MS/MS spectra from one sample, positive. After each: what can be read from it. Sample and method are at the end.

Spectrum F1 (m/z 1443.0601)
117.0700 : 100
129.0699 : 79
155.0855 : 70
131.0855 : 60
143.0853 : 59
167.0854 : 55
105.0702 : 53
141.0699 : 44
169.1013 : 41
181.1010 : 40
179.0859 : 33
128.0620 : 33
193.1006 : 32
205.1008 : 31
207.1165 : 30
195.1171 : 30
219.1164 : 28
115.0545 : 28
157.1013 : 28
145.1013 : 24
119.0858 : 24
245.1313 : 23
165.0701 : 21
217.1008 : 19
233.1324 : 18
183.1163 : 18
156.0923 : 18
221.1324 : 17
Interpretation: Small ions: 169.1013 C13H13+, 165.0701 C13H9+, 157.1013 C12H13+, 155.0855 C12H11+, 145.1013 C11H13+, 143.0853 C11H11+, 141.0699 C11H9+, 131.0855 C10H11+, 129.0699 C10H9+, 119.0858 C9H11+, 117.0700 C9H9+, 115.0545 C9H7+, 105.0702 C8H9+. Formula: undetermined. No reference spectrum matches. RT 7.7 min.

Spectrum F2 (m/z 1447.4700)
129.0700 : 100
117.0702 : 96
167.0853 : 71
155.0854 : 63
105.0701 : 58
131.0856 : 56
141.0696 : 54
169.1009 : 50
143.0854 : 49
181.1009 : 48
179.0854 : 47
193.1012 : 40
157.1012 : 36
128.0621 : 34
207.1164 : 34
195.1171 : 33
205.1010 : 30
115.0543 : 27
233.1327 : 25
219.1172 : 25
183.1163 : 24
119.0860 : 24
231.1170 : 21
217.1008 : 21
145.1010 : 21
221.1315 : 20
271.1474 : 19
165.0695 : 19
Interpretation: Small ions: 169.1009 C13H13+, 157.1012 C12H13+, 155.0854 C12H11+, 145.1010 C11H13+, 143.0854 C11H11+, 141.0696 C11H9+, 131.0856 C10H11+, 129.0700 C10H9+, 119.0860 C9H11+, 117.0702 C9H9+, 115.0543 C9H7+, 105.0701 C8H9+. Formula: undetermined. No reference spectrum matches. RT 7.8 min.

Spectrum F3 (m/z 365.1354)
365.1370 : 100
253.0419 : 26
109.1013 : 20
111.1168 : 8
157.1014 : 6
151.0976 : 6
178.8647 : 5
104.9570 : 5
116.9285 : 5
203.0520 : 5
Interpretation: Small ions: 157.1014 C12H13+, 151.0976 C7H11N4+, 111.1168 C8H15+, 109.1013 C8H13+. Formula: undetermined. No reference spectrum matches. RT 8.1 min.

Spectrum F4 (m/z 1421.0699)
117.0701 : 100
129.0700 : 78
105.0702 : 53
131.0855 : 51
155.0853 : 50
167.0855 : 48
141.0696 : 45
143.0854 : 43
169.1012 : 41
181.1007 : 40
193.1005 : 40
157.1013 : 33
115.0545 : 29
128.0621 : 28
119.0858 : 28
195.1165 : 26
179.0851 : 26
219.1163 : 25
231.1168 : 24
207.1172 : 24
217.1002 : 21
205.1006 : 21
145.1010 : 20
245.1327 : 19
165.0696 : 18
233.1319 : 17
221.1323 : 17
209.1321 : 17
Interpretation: Small ions: 169.1012 C13H13+, 157.1013 C12H13+, 155.0853 C12H11+, 145.1010 C11H13+, 143.0854 C11H11+, 141.0696 C11H9+, 131.0855 C10H11+, 129.0700 C10H9+, 119.0858 C9H11+, 117.0701 C9H9+, 115.0545 C9H7+, 105.0702 C8H9+. Formula: undetermined. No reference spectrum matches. RT 7.8 min.

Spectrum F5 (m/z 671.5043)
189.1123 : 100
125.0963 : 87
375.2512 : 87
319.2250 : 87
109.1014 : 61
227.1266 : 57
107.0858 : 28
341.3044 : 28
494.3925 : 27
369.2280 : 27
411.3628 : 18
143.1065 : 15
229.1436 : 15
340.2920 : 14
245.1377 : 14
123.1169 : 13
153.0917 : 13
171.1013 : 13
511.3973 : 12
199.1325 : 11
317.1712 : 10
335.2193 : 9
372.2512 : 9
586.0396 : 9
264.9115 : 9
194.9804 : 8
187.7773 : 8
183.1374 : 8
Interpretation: Small ions: 171.1013 C9H15O3+, 143.1065 C8H15O2+, 125.0963 C8H13O+, 123.1169 C9H15+, 109.1014 C8H13+, 107.0858 C8H11+. Formula: undetermined. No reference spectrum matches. RT 8.0 min.

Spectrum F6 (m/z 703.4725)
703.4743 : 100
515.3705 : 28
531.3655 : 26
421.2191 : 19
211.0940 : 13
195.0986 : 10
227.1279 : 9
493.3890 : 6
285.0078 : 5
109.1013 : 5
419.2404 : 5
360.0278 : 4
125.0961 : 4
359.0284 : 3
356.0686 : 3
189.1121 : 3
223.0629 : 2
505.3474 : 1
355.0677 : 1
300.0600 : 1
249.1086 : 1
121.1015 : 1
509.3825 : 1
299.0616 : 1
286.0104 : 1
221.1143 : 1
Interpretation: Small ions: 125.0961 C8H13O+, 109.1013 C8H13+. Formula: undetermined. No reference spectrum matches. RT 7.9 min.

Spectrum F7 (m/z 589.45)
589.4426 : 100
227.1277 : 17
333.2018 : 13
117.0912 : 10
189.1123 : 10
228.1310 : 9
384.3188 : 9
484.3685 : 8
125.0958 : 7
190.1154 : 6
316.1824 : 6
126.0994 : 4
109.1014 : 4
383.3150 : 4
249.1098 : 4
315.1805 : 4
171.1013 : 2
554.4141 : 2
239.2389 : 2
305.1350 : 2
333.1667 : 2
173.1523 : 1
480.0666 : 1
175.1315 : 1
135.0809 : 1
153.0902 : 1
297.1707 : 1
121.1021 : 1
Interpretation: Small ions: 171.1013 C9H15O3+, 135.0809 C9H11O+, 125.0958 C8H13O+, 117.0912 C6H13O2+, 109.1014 C8H13+. Formula: undetermined. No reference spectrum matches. RT 7.9 min.

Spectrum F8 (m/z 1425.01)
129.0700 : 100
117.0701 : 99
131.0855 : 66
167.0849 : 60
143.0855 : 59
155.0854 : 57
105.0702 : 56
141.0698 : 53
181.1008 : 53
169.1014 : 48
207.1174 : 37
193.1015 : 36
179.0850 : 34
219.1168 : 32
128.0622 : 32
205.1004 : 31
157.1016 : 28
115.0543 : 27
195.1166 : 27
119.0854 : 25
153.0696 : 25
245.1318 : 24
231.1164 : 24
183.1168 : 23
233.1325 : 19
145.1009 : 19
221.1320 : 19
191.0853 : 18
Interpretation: Small ions: 169.1014 C13H13+, 157.1016 C12H13+, 155.0854 C12H11+, 145.1009 C11H13+, 143.0855 C11H11+, 141.0698 C11H9+, 131.0855 C10H11+, 129.0700 C10H9+, 119.0854 C9H11+, 117.0701 C9H9+, 115.0543 C9H7+, 105.0702 C8H9+. Formula: undetermined. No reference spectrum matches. RT 7.8 min.

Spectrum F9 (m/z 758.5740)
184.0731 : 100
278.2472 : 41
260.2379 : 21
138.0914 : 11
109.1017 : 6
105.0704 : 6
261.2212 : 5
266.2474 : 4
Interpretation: Small ions: 138.0914 C8H12NO+, 109.1017 C8H13+, 105.0704 C8H9+. Formula: undetermined. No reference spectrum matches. RT 7.8 min.

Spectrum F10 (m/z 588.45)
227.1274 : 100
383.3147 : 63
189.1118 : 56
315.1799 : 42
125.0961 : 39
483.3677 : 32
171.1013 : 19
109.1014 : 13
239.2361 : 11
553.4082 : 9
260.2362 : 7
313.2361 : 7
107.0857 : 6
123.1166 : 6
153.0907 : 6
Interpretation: Small ions: 171.1013 C9H15O3+, 125.0961 C8H13O+, 123.1166 C9H15+, 109.1014 C8H13+, 107.0857 C8H11+. Formula: undetermined. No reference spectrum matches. RT 7.9 min.

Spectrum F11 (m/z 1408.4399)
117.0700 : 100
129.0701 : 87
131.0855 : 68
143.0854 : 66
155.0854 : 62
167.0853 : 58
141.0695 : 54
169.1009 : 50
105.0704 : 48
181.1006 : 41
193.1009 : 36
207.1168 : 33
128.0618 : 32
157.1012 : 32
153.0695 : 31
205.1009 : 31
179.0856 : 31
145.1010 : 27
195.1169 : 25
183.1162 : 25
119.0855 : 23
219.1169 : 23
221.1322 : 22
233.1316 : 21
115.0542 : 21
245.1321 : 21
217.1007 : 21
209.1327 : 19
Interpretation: Small ions: 169.1009 C13H13+, 157.1012 C12H13+, 155.0854 C12H11+, 145.1010 C11H13+, 143.0854 C11H11+, 141.0695 C11H9+, 131.0855 C10H11+, 129.0701 C10H9+, 119.0855 C9H11+, 117.0700 C9H9+, 115.0542 C9H7+, 105.0704 C8H9+. Formula: undetermined. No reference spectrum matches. RT 7.8 min.

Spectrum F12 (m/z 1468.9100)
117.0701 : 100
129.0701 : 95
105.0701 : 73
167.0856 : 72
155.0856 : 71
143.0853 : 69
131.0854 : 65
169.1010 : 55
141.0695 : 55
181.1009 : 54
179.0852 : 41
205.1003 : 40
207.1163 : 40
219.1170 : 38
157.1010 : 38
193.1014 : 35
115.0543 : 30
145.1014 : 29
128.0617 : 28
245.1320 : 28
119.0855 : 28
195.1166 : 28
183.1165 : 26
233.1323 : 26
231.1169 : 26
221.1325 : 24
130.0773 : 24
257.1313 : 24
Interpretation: Small ions: 169.1010 C13H13+, 157.1010 C12H13+, 155.0856 C12H11+, 145.1014 C11H13+, 143.0853 C11H11+, 141.0695 C11H9+, 131.0854 C10H11+, 129.0701 C10H9+, 119.0855 C9H11+, 117.0701 C9H9+, 115.0543 C9H7+, 105.0701 C8H9+. Formula: undetermined. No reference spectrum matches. RT 7.8 min.

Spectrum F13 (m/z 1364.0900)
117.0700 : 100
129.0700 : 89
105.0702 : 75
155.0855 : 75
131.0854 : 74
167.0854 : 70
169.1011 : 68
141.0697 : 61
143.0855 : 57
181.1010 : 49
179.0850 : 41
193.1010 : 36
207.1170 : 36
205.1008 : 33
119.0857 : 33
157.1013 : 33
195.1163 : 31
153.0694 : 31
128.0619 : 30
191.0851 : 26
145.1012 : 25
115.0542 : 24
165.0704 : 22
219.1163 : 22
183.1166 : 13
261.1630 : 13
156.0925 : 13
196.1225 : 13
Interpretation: Small ions: 169.1011 C13H13+, 157.1013 C12H13+, 155.0855 C12H11+, 145.1012 C11H13+, 143.0855 C11H11+, 141.0697 C11H9+, 131.0854 C10H11+, 129.0700 C10H9+, 119.0857 C9H11+, 117.0700 C9H9+, 115.0542 C9H7+, 105.0702 C8H9+. Formula: undetermined. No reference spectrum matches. RT 7.8 min.

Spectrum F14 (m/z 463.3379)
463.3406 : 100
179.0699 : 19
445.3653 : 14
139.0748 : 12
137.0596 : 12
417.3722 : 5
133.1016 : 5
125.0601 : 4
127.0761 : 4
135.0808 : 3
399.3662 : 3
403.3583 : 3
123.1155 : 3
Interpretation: Small ions: 135.0808 C9H11O+, 133.1016 C10H13+, 125.0601 C7H9O2+. Formula: undetermined. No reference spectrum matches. RT 7.8 min.

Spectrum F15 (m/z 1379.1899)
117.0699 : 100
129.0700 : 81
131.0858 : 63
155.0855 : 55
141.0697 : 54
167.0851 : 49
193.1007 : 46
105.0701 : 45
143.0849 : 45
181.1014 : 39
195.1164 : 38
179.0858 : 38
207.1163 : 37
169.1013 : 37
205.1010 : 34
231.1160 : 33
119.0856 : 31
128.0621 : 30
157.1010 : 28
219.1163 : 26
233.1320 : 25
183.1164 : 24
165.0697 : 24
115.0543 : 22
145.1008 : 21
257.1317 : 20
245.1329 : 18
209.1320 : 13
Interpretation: Small ions: 169.1013 C13H13+, 157.1010 C12H13+, 155.0855 C12H11+, 145.1008 C11H13+, 143.0849 C11H11+, 141.0697 C11H9+, 131.0858 C10H11+, 129.0700 C10H9+, 119.0856 C9H11+, 117.0699 C9H9+, 115.0543 C9H7+, 105.0701 C8H9+. Formula: undetermined. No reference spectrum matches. RT 7.8 min.

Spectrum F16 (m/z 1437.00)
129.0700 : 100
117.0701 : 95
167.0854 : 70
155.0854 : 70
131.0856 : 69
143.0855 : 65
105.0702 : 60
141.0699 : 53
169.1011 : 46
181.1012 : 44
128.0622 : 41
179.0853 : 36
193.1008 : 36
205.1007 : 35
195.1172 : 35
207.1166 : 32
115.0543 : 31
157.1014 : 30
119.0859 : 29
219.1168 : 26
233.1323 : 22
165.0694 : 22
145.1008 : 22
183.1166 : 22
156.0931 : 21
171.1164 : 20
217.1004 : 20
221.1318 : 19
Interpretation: Small ions: 171.1164 C13H15+, 169.1011 C13H13+, 157.1014 C12H13+, 155.0854 C12H11+, 145.1008 C11H13+, 143.0855 C11H11+, 141.0699 C11H9+, 131.0856 C10H11+, 129.0700 C10H9+, 119.0859 C9H11+, 117.0701 C9H9+, 115.0543 C9H7+, 105.0702 C8H9+. Formula: undetermined. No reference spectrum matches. RT 7.7 min.

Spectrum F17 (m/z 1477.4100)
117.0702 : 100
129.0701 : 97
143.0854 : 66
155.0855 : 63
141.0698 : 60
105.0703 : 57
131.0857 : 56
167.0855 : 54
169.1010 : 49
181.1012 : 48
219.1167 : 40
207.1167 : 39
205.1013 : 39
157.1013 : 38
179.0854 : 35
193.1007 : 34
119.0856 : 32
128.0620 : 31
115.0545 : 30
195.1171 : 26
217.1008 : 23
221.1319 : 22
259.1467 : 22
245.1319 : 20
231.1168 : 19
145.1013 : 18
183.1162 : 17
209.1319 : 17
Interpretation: Small ions: 169.1010 C13H13+, 157.1013 C12H13+, 155.0855 C12H11+, 145.1013 C11H13+, 143.0854 C11H11+, 141.0698 C11H9+, 131.0857 C10H11+, 129.0701 C10H9+, 119.0856 C9H11+, 117.0702 C9H9+, 115.0545 C9H7+, 105.0703 C8H9+. Formula: undetermined. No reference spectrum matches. RT 7.8 min.

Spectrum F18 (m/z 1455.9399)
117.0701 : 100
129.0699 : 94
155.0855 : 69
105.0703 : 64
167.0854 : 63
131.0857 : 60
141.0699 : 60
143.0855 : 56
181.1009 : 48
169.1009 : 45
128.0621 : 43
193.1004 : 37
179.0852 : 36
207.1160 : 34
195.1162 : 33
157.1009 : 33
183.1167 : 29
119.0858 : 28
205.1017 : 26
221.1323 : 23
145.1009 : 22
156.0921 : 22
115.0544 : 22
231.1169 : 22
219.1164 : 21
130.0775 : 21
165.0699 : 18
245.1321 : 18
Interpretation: Small ions: 169.1009 C13H13+, 157.1009 C12H13+, 155.0855 C12H11+, 145.1009 C11H13+, 143.0855 C11H11+, 141.0699 C11H9+, 131.0857 C10H11+, 129.0699 C10H9+, 119.0858 C9H11+, 117.0701 C9H9+, 115.0544 C9H7+, 105.0703 C8H9+. Formula: undetermined. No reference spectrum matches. RT 7.8 min.

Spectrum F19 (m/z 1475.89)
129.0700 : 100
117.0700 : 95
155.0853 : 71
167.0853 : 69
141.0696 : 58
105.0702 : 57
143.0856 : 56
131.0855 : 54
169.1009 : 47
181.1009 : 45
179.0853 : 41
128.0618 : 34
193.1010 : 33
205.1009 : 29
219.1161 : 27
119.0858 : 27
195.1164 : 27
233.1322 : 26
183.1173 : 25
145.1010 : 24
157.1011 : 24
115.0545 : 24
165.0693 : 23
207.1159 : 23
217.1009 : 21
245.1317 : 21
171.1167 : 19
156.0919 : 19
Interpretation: Small ions: 171.1167 C13H15+, 169.1009 C13H13+, 157.1011 C12H13+, 155.0853 C12H11+, 145.1010 C11H13+, 143.0856 C11H11+, 141.0696 C11H9+, 131.0855 C10H11+, 129.0700 C10H9+, 119.0858 C9H11+, 117.0700 C9H9+, 115.0545 C9H7+, 105.0702 C8H9+. Formula: undetermined. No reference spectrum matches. RT 7.8 min.

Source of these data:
The study covers: Homo sapiens, Felis catus
MS platform: qExactive
Preparation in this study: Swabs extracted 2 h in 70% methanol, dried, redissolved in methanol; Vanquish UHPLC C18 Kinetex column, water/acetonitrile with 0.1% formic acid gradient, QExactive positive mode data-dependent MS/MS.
Extract: 70% methanol swab extract
Method: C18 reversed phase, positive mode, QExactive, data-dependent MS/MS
Title: Fermentation Festival Samples GNPS
